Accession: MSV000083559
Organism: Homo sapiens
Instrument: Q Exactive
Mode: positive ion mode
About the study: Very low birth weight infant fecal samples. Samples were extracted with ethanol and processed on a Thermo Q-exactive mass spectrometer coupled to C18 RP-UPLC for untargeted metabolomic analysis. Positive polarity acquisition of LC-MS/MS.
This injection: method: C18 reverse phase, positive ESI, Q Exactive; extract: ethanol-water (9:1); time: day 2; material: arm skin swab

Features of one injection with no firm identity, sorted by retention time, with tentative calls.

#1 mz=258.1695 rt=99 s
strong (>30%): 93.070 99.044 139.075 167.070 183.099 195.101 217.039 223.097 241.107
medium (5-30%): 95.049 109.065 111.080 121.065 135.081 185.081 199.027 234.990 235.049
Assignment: Ion C13H24NO4+, likely [M+NH4]+ of C13H20O4; structure open. Confidence 0.86.
Peaks:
- 195.101 C11H15O3+ loss of C2H9NO
- 185.081 C9H13O4+ loss of C4H11N
- 139.075 C8H11O2+ loss of C5H13NO2
- 135.081 C9H11O+ loss of C4H13NO3
- 121.065 C8H9O+ loss of C5H15NO3
- 111.080 C7H11O+ loss of C6H13NO3
- 109.065 C7H9O+ loss of C6H15NO3
- 99.044 C5H7O2+ loss of C8H17NO2
- 95.049 C6H7O+ loss of C7H17NO3
- 93.070 C7H9+ loss of C6H15NO4

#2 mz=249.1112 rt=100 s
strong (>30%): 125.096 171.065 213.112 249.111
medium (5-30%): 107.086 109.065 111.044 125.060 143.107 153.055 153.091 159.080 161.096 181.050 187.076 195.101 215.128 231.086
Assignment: Tentative composition C14H17O4+. A better scan would help confirm this. Confidence 0.74.
Peaks:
- 249.111 precursor
- 195.101 C11H15O3+ loss of C3H2O
- 187.076 C12H11O2+ loss of C2H6O2
- 181.050 C9H9O4+ loss of C5H8
- 171.065 C8H11O4+ loss of C6H6
- 161.096 C11H13O+ loss of C3H4O3
- 159.080 C11H11O+ loss of C3H6O3
- 153.091 C9H13O2+ loss of C5H4O2
- 153.055 C8H9O3+ loss of C6H8O
- 125.096 C8H13O+ loss of C6H4O3
- 125.060 C7H9O2+ loss of C7H8O2
- 111.044 C6H7O2+ loss of C8H10O2
- 109.065 C7H9O+ loss of C7H8O3
- 107.086 C8H11+ loss of C6H6O4

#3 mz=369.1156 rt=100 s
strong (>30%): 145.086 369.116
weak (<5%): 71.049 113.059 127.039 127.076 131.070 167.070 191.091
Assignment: Ion C15H22NaO9+, likely [M+Na]+ of C15H22O9; structure open. A better scan would help confirm this. Confidence 0.70.
Peaks:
- 369.116 precursor
- 191.091 C8H15O5+ loss of C7H7NaO4
- 167.070 C9H11O3+
- 145.086 C7H13O3+
- 131.070 C6H11O3+
- 127.076 C7H11O2+
- 127.039 C6H7O3+
- 113.059 C6H9O2+
- 71.049 C4H7O+

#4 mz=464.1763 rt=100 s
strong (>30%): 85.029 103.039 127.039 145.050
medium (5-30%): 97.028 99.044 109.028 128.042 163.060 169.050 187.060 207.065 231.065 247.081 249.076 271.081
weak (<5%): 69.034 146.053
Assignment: [M+NH4]+ of C19H26O12; a weak lead is COc1cc(OC2OC(COC(=O)CC(C)(O)CC(=O)O)C(O)C(O)C2O)ccc1O or something close to it. Confidence 0.51.
Peaks:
- 271.081 C12H15O7+ loss of C7H15NO5
- 249.076 C13H13O5+
- 247.081 C10H15O7+
- 231.065 C13H11O4+
- 207.065 C11H11O4+
- 187.060 C8H11O5+
- 169.050 C8H9O4+
- 163.060 C6H11O5+
- 145.050 C6H9O4+
- 127.039 C6H7O3+
- 109.028 C6H5O2+
- 103.039 C4H7O3+
- 99.044 C5H7O2+
- 97.028 C5H5O2+
- 85.029 C4H5O2+
- 69.034 C4H5O+
Possible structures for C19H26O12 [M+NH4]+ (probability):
- COc1cc(OC2OC(COC(=O)CC(C)(O)CC(=O)O)C(O)C(O)C2O)ccc1O: 0.28
- not listed: 0.72

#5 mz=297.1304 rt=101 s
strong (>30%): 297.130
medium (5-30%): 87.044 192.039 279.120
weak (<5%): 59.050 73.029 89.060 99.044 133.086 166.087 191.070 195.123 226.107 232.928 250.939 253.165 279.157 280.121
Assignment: Ion C13H22NaO6+, likely [M+Na]+ of C13H22O6; structure open. A better scan would help confirm this. Confidence 0.88.
Peaks:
- 297.130 precursor
- 279.120 C13H20NaO5+ loss of H2O
- 195.123 C8H19O5+ loss of C5H3NaO
- 191.070 C11H11O3+ loss of C2H11NaO3
- 133.086 C6H13O3+ loss of C7H9NaO3
- 99.044 C5H7O2+ loss of C8H15NaO4
- 89.060 C4H9O2+
- 87.044 C4H7O2+
- 73.029 C3H5O2+
- 59.050 C3H7O+

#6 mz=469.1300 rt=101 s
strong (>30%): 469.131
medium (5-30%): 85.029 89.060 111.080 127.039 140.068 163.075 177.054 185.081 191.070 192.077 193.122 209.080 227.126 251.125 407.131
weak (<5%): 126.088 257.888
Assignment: Ion C19H26NaO12+, likely [M+Na]+ of C19H26O12; structure open. A better scan would help confirm this. Confidence 0.83.
Peaks:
- 469.131 precursor
- 407.131 C18H24NaO9+ loss of CH2O3
- 251.125 C12H20NaO4+
- 209.080 C11H13O4+
- 193.122 C12H17O2+
- 192.077 C11H12O3+•
- 191.070 C11H11O3+
- 185.081 C9H13O4+
- 177.054 C10H9O3+
- 163.075 C10H11O2+
- 127.039 C6H7O3+
- 111.080 C7H11O+
- 89.060 C4H9O2+
- 85.029 C4H5O2+
Possible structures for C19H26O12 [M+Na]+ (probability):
- COc1cc(OC2OC(COC(=O)CC(C)(O)CC(=O)O)C(O)C(O)C2O)ccc1O: 0.43
- not listed: 0.57

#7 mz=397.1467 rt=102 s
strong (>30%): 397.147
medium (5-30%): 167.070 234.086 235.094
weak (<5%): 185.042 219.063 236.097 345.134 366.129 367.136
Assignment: [M+Na]+ of C17H26O9; a weak lead is Dihydrosyringin, COc1cc(CCCO)cc(OC)c1OC1OC(CO)C(O)C(O)C1O or something close to it. Confidence 0.51.
Peaks:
- 397.147 precursor
- 367.136 C16H24NaO8+ loss of CH2O
- 235.094 C11H16NaO4+ loss of C6H10O5
- 234.086 C11H15NaO4+•
- 219.063 C10H12NaO4+ loss of C7H14O5
- 185.042 C6H10NaO5+
- 167.070 C9H11O3+
Possible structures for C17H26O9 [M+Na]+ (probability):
- Dihydrosyringin, COc1cc(CCCO)cc(OC)c1OC1OC(CO)C(O)C(O)C1O: 0.41
- not listed: 0.59

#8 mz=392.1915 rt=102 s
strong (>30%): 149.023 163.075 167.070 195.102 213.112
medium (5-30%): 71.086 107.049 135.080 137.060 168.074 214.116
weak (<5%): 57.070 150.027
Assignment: [M+NH4]+ of C17H26O9; a weak lead is Dihydrosyringin, COc1cc(CCCO)cc(OC)c1OC1OC(CO)C(O)C(O)C1O or something close to it. Confidence 0.62.
Peaks:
- 213.112 C11H17O4+ loss of C6H13NO5
- 195.102 C11H15O3+ loss of C6H15NO6
- 167.070 C9H11O3+
- 163.075 C10H11O2+
- 149.023 C8H5O3+
- 137.060 C8H9O2+
- 135.080 C9H11O+
- 107.049 C7H7O+
- 71.086 C5H11+
- 57.070 C4H9+
Possible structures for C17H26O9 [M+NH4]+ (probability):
- Dihydrosyringin, COc1cc(CCCO)cc(OC)c1OC1OC(CO)C(O)C(O)C1O: 0.62
- not listed: 0.38

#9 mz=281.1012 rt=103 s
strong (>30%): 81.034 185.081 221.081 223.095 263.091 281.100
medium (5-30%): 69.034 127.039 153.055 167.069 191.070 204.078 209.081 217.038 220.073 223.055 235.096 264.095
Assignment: Tentative composition C14H17O6+. A better scan would help confirm this. Confidence 0.89.
Peaks:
- 281.100 precursor
- 263.091 C14H15O5+ loss of H2O
- 235.096 C13H15O4+ loss of CH2O2
- 221.081 C12H13O4+ loss of C2H4O2
- 220.073 C12H12O4+•
- 209.081 C11H13O4+ loss of C3H4O2
- 204.078 C12H12O3+•
- 191.070 C11H11O3+ loss of C3H6O3
- 185.081 C9H13O4+ loss of C5H4O2
- 153.055 C8H9O3+ loss of C6H8O3
- 127.039 C6H7O3+ loss of C8H10O3
- 81.034 C5H5O+
- 69.034 C4H5O+

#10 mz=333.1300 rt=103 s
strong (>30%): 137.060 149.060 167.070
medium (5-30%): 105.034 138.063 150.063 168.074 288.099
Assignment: Tentative composition C16H22NaO6+. This ion alone may not settle the call. Confidence 0.79.
Peaks:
- 167.070 C9H11O3+ loss of C7H11NaO3
- 149.060 C9H9O2+ loss of C7H13NaO4
- 137.060 C8H9O2+ loss of C8H13NaO4
- 105.034 C7H5O+

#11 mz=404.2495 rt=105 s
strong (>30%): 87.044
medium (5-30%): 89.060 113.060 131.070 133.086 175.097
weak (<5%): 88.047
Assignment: Tentative composition C16H38NO10+. This ion alone may not settle the call. Confidence 0.89.
Peaks:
- 175.097 C8H15O4+
- 133.086 C6H13O3+
- 131.070 C6H11O3+
- 113.060 C6H9O2+
- 89.060 C4H9O2+
- 87.044 C4H7O2+

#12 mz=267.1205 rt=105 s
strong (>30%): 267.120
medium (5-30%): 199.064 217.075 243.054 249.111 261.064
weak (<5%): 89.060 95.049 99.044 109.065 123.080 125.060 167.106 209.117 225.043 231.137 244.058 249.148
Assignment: Tentative composition C12H20NaO5+. A better scan would help confirm this.

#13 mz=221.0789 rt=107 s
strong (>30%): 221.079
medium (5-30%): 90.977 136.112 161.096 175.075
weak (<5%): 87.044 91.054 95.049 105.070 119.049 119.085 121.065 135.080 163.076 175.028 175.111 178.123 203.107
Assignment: Tentative composition C10H14NaO4+. A better scan would help confirm this.

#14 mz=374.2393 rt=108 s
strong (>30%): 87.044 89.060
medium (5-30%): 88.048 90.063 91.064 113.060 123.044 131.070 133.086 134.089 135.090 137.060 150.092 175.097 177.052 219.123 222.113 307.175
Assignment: Small ions: 150.092 C9H12NO+, 89.060 C4H9O2+, 87.044 C4H7O2+.

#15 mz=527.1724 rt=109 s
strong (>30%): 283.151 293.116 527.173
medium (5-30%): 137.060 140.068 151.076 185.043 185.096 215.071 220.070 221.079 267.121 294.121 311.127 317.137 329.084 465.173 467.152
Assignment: Tentative composition C22H32NaO13+. Confidence 0.67.
Peaks:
- 527.173 precursor
- 467.152 C20H28NaO11+ loss of C2H4O2
- 465.173 C21H30NaO10+ loss of CH2O3
- 329.084 C12H18NaO9+ loss of C10H14O4
- 311.127 C19H19O4+
- 293.116 C19H17O3+
- 283.151 C13H24NaO5+
- 267.121 C12H20NaO5+
- 221.079 C10H14NaO4+
- 220.070 C10H13NaO4+•
- 215.071 C13H11O3+
- 185.096 C13H13O+
- 185.043 C6H10NaO5+
- 151.076 C9H11O2+
- 137.060 C8H9O2+

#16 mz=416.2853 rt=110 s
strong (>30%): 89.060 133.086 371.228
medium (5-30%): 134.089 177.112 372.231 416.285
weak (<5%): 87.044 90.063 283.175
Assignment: Ion C18H42NO9+, likely [M+NH4]+ of C18H38O9; structure open. Confidence 0.84.
Peaks:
- 416.285 precursor
- 371.228 C16H35O9+ loss of C2H7N
- 283.175 C12H27O7+ loss of C6H15NO2
- 177.112 C8H17O4+
- 133.086 C6H13O3+
- 89.060 C4H9O2+
- 87.044 C4H7O2+
Possible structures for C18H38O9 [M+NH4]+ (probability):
- 3,6,9,12,15,18,21,24-octaoxahexacosan-1-ol, CCOCCOCCOCCOCCOCCOCCOCCOCCO: 0.41
- not listed: 0.59

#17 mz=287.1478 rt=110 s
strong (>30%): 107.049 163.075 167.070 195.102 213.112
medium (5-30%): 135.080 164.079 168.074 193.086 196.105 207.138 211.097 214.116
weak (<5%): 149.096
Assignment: Ion C14H23O6+, likely [M+H]+ of C14H22O6; structure open. Confidence 0.87.
Peaks:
- 213.112 C11H17O4+ loss of C3H6O2
- 211.097 C11H15O4+ loss of C3H8O2
- 207.138 C13H19O2+ loss of CH4O4
- 195.102 C11H15O3+ loss of C3H8O3
- 193.086 C11H13O3+ loss of C3H10O3
- 167.070 C9H11O3+ loss of C5H12O3
- 149.096 C10H13O+ loss of C4H10O5
- 135.080 C9H11O+ loss of C5H12O5
- 107.049 C7H7O+ loss of C7H16O5
Possible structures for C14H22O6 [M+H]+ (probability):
- COc1cc(CCCO)cc(OC)c1OC(CO)CO: 0.14
- not listed: 0.86

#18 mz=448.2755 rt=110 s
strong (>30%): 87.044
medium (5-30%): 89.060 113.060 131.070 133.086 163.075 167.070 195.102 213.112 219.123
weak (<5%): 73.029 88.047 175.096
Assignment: Tentative composition C18H42NO11+. Confidence 0.66.
Peaks:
- 219.123 C10H19O5+
- 213.112 C11H17O4+
- 195.102 C11H15O3+
- 175.096 C8H15O4+
- 167.070 C9H11O3+
- 163.075 C10H11O2+
- 133.086 C6H13O3+
- 131.070 C6H11O3+
- 113.060 C6H9O2+
- 89.060 C4H9O2+
- 87.044 C4H7O2+
- 73.029 C3H5O2+

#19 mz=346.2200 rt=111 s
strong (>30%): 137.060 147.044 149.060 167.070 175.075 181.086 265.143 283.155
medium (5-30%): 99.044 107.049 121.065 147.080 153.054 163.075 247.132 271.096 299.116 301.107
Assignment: Likely calcium adduct ion: CaC12H35N4O3Na+. Confidence 0.60.

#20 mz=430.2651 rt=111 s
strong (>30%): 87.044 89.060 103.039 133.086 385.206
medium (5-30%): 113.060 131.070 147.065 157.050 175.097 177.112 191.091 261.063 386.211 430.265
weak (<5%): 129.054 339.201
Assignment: Ion C18H40NO10+, likely [M+NH4]+ of C18H36O10; structure open. Confidence 0.83.
Peaks:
- 430.265 precursor
- 385.206 C16H33O10+ loss of C2H7N
- 339.201 C15H31O8+ loss of C3H9NO2
- 191.091 C8H15O5+
- 177.112 C8H17O4+
- 175.097 C8H15O4+
- 157.050 C7H9O4+
- 147.065 C6H11O4+
- 133.086 C6H13O3+
- 131.070 C6H11O3+
- 129.054 C6H9O3+
- 113.060 C6H9O2+
- 103.039 C4H7O3+
- 89.060 C4H9O2+
- 87.044 C4H7O2+
Possible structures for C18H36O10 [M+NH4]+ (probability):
- CCOC(=O)COCCOCCOCCOCCOCCOCCOCCO: 0.11
- COC(=O)CCOCCOCCOCCOCCOCCOCCOCCO: 0.06
- not listed: 0.83

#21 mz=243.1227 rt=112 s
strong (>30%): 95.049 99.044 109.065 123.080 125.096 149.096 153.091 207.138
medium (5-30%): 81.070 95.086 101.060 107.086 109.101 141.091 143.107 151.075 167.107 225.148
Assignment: Ion C12H19O5+, likely [M+H]+ of C12H18O5; structure open. Confidence 0.87.
Peaks:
- 167.107 C10H15O2+ loss of C2H4O3
- 153.091 C9H13O2+ loss of C3H6O3
- 151.075 C9H11O2+ loss of C3H8O3
- 149.096 C10H13O+ loss of C2H6O4
- 143.107 C8H15O2+ loss of C4H4O3
- 141.091 C8H13O2+ loss of C4H6O3
- 125.096 C8H13O+ loss of C4H6O4
- 123.080 C8H11O+ loss of C4H8O4
- 109.101 C8H13+ loss of C4H6O5
- 109.065 C7H9O+ loss of C5H10O4
- 107.086 C8H11+ loss of C4H8O5
- 101.060 C5H9O2+ loss of C7H10O3
- 99.044 C5H7O2+ loss of C7H12O3
- 95.086 C7H11+ loss of C5H8O5
- 95.049 C6H7O+ loss of C6H12O4
- 81.070 C6H9+ loss of C6H10O5

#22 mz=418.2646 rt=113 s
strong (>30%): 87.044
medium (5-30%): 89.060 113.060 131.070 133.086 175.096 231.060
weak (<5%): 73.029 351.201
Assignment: [M+NH4]+ of C17H36O10; a weak lead is COC(O)COCCOCCOCCOCCOCCOCCOCCO or something close to it. Confidence 0.50.
Peaks:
- 351.201 C16H31O8+ loss of CH9NO2
- 175.096 C8H15O4+
- 133.086 C6H13O3+
- 131.070 C6H11O3+
- 113.060 C6H9O2+
- 89.060 C4H9O2+
- 87.044 C4H7O2+
- 73.029 C3H5O2+
Possible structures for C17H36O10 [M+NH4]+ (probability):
- COC(O)COCCOCCOCCOCCOCCOCCOCCO: 0.17
- not listed: 0.83

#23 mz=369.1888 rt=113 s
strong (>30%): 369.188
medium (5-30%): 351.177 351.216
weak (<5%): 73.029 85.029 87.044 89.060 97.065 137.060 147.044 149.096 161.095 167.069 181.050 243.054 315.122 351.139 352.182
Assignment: Neutral losses: H2O to 351.177. Small ions: 97.065 C6H9O+, 89.060 C4H9O2+, 87.044 C4H7O2+, 85.029 C4H5O2+, 73.029 C3H5O2+.

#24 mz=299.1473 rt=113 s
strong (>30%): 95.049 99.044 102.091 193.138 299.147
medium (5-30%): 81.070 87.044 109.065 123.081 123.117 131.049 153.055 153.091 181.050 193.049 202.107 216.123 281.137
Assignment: Tentative composition C15H23O6+. A better scan would help confirm this. Confidence 0.84.
Peaks:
- 299.147 precursor
- 281.137 C15H21O5+ loss of H2O
- 181.050 C9H9O4+ loss of C6H14O2
- 153.091 C9H13O2+ loss of C6H10O4
- 153.055 C8H9O3+ loss of C7H14O3
- 131.049 C9H7O+ loss of C6H16O5
- 123.117 C9H15+ loss of C6H8O6
- 123.081 C8H11O+ loss of C7H12O5
- 109.065 C7H9O+ loss of C8H14O5
- 99.044 C5H7O2+
- 95.049 C6H7O+
- 87.044 C4H7O2+
- 81.070 C6H9+

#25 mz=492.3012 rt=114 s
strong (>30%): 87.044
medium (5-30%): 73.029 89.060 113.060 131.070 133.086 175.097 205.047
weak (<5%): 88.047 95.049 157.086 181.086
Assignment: [M+NH4]+ of C20H42O12; a weak lead is OCCOCCOCCOCCOCCOOCCOCCOCCOCCOCCO or something close to it. Confidence 0.52.
Peaks:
- 181.086 C10H13O3+
- 175.097 C8H15O4+
- 157.086 C8H13O3+
- 133.086 C6H13O3+
- 131.070 C6H11O3+
- 113.060 C6H9O2+
- 95.049 C6H7O+
- 89.060 C4H9O2+
- 87.044 C4H7O2+
- 73.029 C3H5O2+
Possible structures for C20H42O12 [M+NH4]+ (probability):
- OCCOCCOCCOCCOCCOOCCOCCOCCOCCOCCO: 0.20
- not listed: 0.80
